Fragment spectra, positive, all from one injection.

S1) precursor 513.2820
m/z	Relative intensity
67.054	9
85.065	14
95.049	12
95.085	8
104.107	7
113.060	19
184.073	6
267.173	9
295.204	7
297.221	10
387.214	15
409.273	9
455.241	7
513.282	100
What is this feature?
By mass alone: 113.060 C6H9O2+, 104.107 C5H14NO+, 95.085 C7H11+, 95.049 C6H7O+, 85.065 C5H9O+, 67.054 C5H7+. Possible markers: 104.107 (choline). RT 301 s.

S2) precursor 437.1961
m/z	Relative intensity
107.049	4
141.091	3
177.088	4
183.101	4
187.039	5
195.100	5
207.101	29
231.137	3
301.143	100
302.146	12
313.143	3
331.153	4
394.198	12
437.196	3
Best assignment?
Likely formula C26H28O6 ([M+H]+, ion C26H29O6+). RT 305 s.
Peaks: 107.049 C7H7O+; 187.039 C11H7O3+; 195.100 C11H15O3+; 207.101 C12H15O3+; 301.143 C18H21O4+; 331.153 C19H23O5+; 437.196 precursor

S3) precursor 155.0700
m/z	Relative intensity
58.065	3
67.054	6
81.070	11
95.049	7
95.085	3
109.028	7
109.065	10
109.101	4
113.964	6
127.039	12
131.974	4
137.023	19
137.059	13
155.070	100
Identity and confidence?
Likely formula C8H10O3 ([M+H]+, ion C8H11O3+). RT 309 s.
Peaks: 67.054 C5H7+ (C3H4O3 lost); 81.070 C6H9+ (C2H2O3 lost); 95.049 C6H7O+ (C2H4O2 lost); 109.028 C6H5O2+ (C2H6O lost); 109.065 C7H9O+ (CH2O2 lost); 127.039 C6H7O3+ (C2H4 lost); 137.059 C8H9O2+ (H2O lost); 155.070 precursor

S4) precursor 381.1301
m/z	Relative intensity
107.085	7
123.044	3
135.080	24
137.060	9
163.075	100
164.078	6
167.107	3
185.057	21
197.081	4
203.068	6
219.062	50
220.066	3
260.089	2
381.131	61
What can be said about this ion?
Tentative composition C20H22NaO6+. RT 294 s.
Peaks: 107.085 C8H11+; 135.080 C9H11O+; 137.060 C8H9O2+; 163.075 C10H11O2+; 185.057 C10H10NaO2+; 203.068 C10H12NaO3+; 219.062 C10H12NaO4+; 381.131 precursor

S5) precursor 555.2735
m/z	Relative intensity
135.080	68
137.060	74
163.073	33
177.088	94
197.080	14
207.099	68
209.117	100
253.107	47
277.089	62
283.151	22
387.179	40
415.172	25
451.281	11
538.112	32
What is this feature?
By mass alone: 137.060 C8H9O2+, 135.080 C9H11O+. RT 307 s.

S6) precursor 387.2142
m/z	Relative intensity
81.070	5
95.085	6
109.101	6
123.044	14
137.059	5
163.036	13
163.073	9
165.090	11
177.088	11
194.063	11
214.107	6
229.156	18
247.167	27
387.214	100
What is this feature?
Likely formula C21H32O5 ([M+Na]+, ion C21H32NaO5+). This scan alone may not settle the call. RT 282 s.
Peaks: 81.070 C6H9+; 95.085 C7H11+; 109.101 C8H13+; 123.044 C7H7O2+; 137.059 C8H9O2+; 163.036 C7H8NaO3+; 163.073 C8H12NaO2+; 165.090 C10H13O2+; 177.088 C9H14NaO2+; 229.156 C14H22NaO+; 247.167 C14H24NaO2+; 387.214 precursor

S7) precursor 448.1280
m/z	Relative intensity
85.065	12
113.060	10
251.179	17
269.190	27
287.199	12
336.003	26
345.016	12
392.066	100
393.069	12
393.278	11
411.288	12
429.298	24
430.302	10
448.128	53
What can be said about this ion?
Likely metal adduct ion. RT 304 s.

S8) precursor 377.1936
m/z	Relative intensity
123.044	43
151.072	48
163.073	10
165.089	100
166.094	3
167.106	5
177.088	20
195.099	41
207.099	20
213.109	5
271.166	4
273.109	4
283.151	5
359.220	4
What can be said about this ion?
Likely formula C19H30O6 ([M+Na]+, ion C19H30NaO6+). This scan alone may not settle the call. RT 285 s.
Peaks: 123.044 C7H7O2+; 151.072 C7H12NaO2+; 163.073 C8H12NaO2+; 165.089 C8H14NaO2+; 167.106 C10H15O2+; 177.088 C9H14NaO2+; 195.099 C9H16NaO3+; 207.099 C10H16NaO3+; 213.109 C9H18NaO4+; 271.166 C16H24NaO2+; 283.151 C13H24NaO5+ (C6H6O lost)

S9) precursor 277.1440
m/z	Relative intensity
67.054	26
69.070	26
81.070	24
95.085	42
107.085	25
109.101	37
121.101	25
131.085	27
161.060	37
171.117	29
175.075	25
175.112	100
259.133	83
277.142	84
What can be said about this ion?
Tentative composition C16H21O4+. RT 294 s.
Peaks: 67.054 C5H7+; 69.070 C5H9+; 81.070 C6H9+; 95.085 C7H11+; 107.085 C8H11+; 109.101 C8H13+; 121.101 C9H13+; 131.085 C10H11+; 161.060 C10H9O2+; 171.117 C13H15+; 175.075 C11H11O2+; 175.112 C12H15O+; 259.133 C16H19O3+ (H2O lost); 277.142 precursor

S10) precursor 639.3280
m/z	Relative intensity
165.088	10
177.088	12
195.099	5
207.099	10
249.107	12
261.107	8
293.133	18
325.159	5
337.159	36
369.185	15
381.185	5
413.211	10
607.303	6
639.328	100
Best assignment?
Precursor loses CH4O to 607.303. RT 283 s.

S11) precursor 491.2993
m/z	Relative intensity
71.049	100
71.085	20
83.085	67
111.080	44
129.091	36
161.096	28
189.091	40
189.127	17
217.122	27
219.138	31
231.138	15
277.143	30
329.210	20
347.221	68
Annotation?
Tentative composition C28H43O7+. RT 283 s.
Peaks: 71.049 C4H7O+; 71.085 C5H11+; 83.085 C6H11+; 111.080 C7H11O+; 129.091 C7H13O2+; 161.096 C11H13O+; 189.091 C12H13O2+; 189.127 C13H17O+; 217.122 C14H17O2+; 219.138 C14H19O2+; 231.138 C15H19O2+; 277.143 C16H21O4+; 329.210 C21H29O3+; 347.221 C21H31O4+

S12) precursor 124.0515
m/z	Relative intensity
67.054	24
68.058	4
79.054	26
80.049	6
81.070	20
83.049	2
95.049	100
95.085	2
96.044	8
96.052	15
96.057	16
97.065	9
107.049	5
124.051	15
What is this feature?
Precursor loses CO to 96.057. By mass alone: 96.044 C5H6NO+, 95.049 C6H7O+, 80.049 C5H6N+, 79.054 C6H7+, 67.054 C5H7+. RT 289 s.

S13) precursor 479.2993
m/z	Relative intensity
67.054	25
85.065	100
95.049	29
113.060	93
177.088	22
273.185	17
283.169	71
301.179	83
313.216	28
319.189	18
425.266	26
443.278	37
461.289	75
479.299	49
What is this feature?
Likely formula C27H42O7 ([M+H]+, ion C27H43O7+). RT 308 s.
Peaks: 67.054 C5H7+; 85.065 C5H9O+; 95.049 C6H7O+; 113.060 C6H9O2+; 273.185 C18H25O2+; 301.179 C19H25O3+; 313.216 C21H29O2+; 319.189 C19H27O4+; 443.278 C27H39O5+ (2 H2O lost); 461.289 C27H41O6+ (H2O lost); 479.299 precursor

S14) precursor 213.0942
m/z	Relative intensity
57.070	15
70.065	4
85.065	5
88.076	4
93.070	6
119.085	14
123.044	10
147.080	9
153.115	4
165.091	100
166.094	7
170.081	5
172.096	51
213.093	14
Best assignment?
Tentative composition C11H17O2S+. RT 310 s.
Peaks: 57.070 C4H9+; 85.065 C5H9O+; 93.070 C7H9+; 119.085 C9H11+ (C2H6O2S lost); 123.044 C7H7O2+ (C4H10S lost); 147.080 C10H11O+ (CH6OS lost); 165.091 C10H13O2+ (CH4S lost); 213.093 precursor

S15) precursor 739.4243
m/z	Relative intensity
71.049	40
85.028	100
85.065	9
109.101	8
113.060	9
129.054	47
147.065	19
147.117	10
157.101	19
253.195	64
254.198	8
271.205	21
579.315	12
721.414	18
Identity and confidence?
Tentatively CC1OC(OC2C(OC3CCC4(C)C(=CCC5C4CCC4(C)C5CC5OC6(CCC(CO)CO6)C(C)C54)C3)OC(CO)C(O)C2O)C(O)C(O)C1O or a related isomer (C39H62O13, [M+H]+). Likely class: Steroids and steroid derivatives. RT 304 s.
Peaks: 71.049 C4H7O+; 85.028 C4H5O2+; 85.065 C5H9O+; 109.101 C8H13+; 113.060 C6H9O2+; 129.054 C6H9O3+; 147.065 C6H11O4+; 147.117 C11H15+; 157.101 C12H13+; 253.195 C19H25+; 271.205 C19H27O+; 579.315 C31H47O10+; 721.414 C39H61O12+ (H2O lost)

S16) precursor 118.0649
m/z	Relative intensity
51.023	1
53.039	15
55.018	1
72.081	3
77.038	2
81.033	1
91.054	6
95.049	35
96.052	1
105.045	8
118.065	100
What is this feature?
Ion formula C8H8N+; adduct and structure open. RT 286 s.

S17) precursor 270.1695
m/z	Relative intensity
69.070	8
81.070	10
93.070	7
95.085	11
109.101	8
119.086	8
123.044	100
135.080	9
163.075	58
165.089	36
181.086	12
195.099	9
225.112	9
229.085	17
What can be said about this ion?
Likely formula C14H20O4 ([M+NH4]+, ion C14H24NO4+). RT 283 s.
Peaks: 69.070 C5H9+; 81.070 C6H9+; 93.070 C7H9+; 95.085 C7H11+; 109.101 C8H13+; 119.086 C9H11+; 123.044 C7H7O2+; 135.080 C9H11O+; 181.086 C10H13O3+ (C4H11NO lost); 225.112 C12H17O4+ (C2H7N lost)
Candidates for C14H20O4 [M+NH4]+, with the chance of each: 0.38 1-(3,4-dihydroxyphenyl)-5-hydroxyoctan-3-one, CCCC(O)CC(=O)CCc1ccc(O)c(O)c1; 0.62 something else

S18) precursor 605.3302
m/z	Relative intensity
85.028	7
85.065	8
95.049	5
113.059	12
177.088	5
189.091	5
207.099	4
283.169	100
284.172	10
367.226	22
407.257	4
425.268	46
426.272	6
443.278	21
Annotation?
Likely formula C33H48O10 ([M+H]+, ion C33H49O10+). Likely class: Steroids and steroid derivatives. RT 296 s.
Peaks: 85.028 C4H5O2+; 85.065 C5H9O+; 95.049 C6H7O+; 113.059 C6H9O2+; 189.091 C12H13O2+; 283.169 C19H23O2+; 367.226 C24H31O3+; 407.257 C27H35O3+; 425.268 C27H37O4+; 443.278 C27H39O5+

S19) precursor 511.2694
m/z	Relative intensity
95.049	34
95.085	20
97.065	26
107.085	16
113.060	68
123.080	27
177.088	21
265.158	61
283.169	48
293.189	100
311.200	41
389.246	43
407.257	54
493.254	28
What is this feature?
By mass alone: 123.080 C8H11O+, 113.060 C6H9O2+, 107.085 C8H11+, 97.065 C6H9O+, 95.085 C7H11+, 95.049 C6H7O+. Ranked ion formulas (unconfirmed): C30H39O7+ (88% of fragment height); C31H35N4O3+ (88% of fragment height). RT 302 s.

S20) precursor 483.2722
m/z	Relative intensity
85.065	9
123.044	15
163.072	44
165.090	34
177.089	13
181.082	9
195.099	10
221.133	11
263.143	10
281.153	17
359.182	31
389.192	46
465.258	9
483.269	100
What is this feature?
By mass alone: 123.044 C7H7O2+, 85.065 C5H9O+. RT 307 s.

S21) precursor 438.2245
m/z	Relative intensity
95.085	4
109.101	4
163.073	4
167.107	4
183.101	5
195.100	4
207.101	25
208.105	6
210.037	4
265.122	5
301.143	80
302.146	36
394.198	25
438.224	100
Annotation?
Likely formula C24H33NO5 ([M+Na]+, ion C24H33NNaO5+). This scan alone may not settle the call. RT 303 s.
Peaks: 95.085 C7H11+; 109.101 C8H13+; 163.073 C8H12NaO2+; 167.107 C10H15O2+; 183.101 C10H15O3+; 195.100 C9H16NaO3+; 207.101 C12H15O3+; 210.037 C7H9NNaO5+; 265.122 C18H17O2+; 301.143 C18H21O4+; 394.198 C22H29NNaO4+ (C2H4O lost); 438.224 precursor

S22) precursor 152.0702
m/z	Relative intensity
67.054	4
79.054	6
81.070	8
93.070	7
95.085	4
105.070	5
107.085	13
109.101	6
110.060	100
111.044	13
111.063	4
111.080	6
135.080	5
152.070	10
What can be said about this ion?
Likely formula C8H9NO2 ([M+H]+, ion C8H10NO2+). RT 302 s.
Peaks: 67.054 C5H7+ (C3H3NO2 lost); 79.054 C6H7+ (C2H3NO2 lost); 81.070 C6H9+ (C2HNO2 lost); 93.070 C7H9+ (CHNO2 lost); 110.060 C6H8NO+ (C2H2O lost); 111.044 C6H7O2+ (C2H3N lost); 152.070 precursor
Candidates for C8H9NO2 [M+H]+, with the chance of each: 0.50 Acetaminophen, CC(=O)Nc1ccc(O)cc1; 0.13 3-Acetamidophenol, CC(=O)Nc1cccc(O)c1; 0.03 N-(6-oxocyclohexa-1,4-dien-1-yl)acetamide, CC(=O)NC1=CCC=CC1=O; 0.34 something else

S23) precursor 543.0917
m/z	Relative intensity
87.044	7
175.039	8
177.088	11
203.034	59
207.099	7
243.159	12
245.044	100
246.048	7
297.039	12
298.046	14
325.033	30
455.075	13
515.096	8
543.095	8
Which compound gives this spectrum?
Likely formula C29H18O11 ([M+H]+, ion C29H19O11+). RT 307 s.
Peaks: 175.039 C10H7O3+; 203.034 C11H7O4+; 245.044 C13H9O5+; 297.039 C16H9O6+; 298.046 C16H10O6+•; 325.033 C17H9O7+; 455.075 C26H15O8+ (C3H4O3 lost); 515.096 C28H19O10+ (CO lost); 543.095 precursor

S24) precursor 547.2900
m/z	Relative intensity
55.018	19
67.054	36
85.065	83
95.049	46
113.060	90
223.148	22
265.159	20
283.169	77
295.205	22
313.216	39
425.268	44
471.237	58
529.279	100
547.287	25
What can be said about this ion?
Likely formula C30H42O9 ([M+H]+, ion C30H43O9+). RT 299 s.
Peaks: 55.018 C3H3O+; 67.054 C5H7+; 85.065 C5H9O+; 95.049 C6H7O+; 113.060 C6H9O2+; 223.148 C17H19+; 265.159 C19H21O+; 283.169 C19H23O2+; 295.205 C21H27O+; 313.216 C21H29O2+; 425.268 C27H37O4+; 471.237 C27H35O7+ (C3H8O2 lost); 529.279 C30H41O8+ (H2O lost); 547.287 precursor

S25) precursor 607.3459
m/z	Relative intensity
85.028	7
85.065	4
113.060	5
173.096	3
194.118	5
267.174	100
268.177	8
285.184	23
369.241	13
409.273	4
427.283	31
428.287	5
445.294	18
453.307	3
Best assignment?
Likely formula C33H50O10 ([M+H]+, ion C33H51O10+). Likely class: Steroids and steroid derivatives. RT 283 s.
Peaks: 85.028 C4H5O2+; 85.065 C5H9O+; 113.060 C6H9O2+; 267.174 C19H23O+; 285.184 C19H25O2+; 369.241 C24H33O3+; 427.283 C27H39O4+; 445.294 C27H41O5+

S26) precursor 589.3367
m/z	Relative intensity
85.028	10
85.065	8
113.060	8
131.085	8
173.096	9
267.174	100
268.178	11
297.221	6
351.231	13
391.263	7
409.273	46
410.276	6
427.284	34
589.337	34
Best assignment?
Likely formula C33H48O9 ([M+H]+, ion C33H49O9+). Likely class: Steroids and steroid derivatives. RT 310 s.
Peaks: 85.028 C4H5O2+; 85.065 C5H9O+; 113.060 C6H9O2+; 131.085 C10H11+; 173.096 C12H13O+; 267.174 C19H23O+; 297.221 C21H29O+; 351.231 C24H31O2+; 391.263 C27H35O2+; 409.273 C27H37O3+; 427.284 C27H39O4+; 589.337 precursor

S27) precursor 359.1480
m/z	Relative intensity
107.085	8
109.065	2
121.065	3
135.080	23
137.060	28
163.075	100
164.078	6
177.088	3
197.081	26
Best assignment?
Likely formula C20H22O6 ([M+H]+, ion C20H23O6+). RT 293 s.
Peaks: 107.085 C8H11+; 135.080 C9H11O+; 137.060 C8H9O2+; 163.075 C10H11O2+; 197.081 C10H13O4+

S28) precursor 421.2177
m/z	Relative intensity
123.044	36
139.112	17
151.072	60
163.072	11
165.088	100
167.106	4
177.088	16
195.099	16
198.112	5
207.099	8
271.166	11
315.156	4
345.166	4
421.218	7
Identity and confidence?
Tentative composition C21H34NaO7+. This scan alone may not settle the call. RT 286 s.
Peaks: 123.044 C7H7O2+; 139.112 C9H15O+; 151.072 C7H12NaO2+; 163.072 C8H12NaO2+; 165.088 C8H14NaO2+; 177.088 C9H14NaO2+; 195.099 C9H16NaO3+; 207.099 C10H16NaO3+; 271.166 C16H24NaO2+; 315.156 C17H24NaO4+; 421.218 precursor

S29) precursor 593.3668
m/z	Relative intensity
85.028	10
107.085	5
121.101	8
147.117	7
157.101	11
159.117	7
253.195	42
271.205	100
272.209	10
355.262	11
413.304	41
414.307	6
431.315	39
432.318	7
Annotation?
Tentatively CC1C2C(CC3C4CC=C5CC(O)CCC5(C)C4CCC32C)OC12CCC(C)(COC1OC(CO)C(O)C(O)C1O)O2 or a related isomer (C33H52O9, [M+H]+). Likely class: Steroids and steroid derivatives. RT 310 s.
Peaks: 85.028 C4H5O2+; 107.085 C8H11+; 121.101 C9H13+; 147.117 C11H15+; 157.101 C12H13+; 159.117 C12H15+; 253.195 C19H25+; 271.205 C19H27O+; 355.262 C24H35O2+; 413.304 C27H41O3+; 431.315 C27H43O4+

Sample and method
Organism: Alternaria
Instrument: Q Exactive
Method: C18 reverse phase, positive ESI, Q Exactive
Time: 3 weeks
Extract: ethyl acetate
Material: fungal culture extract
Title: Chemical and Genetic Fungal Diversity
Accession: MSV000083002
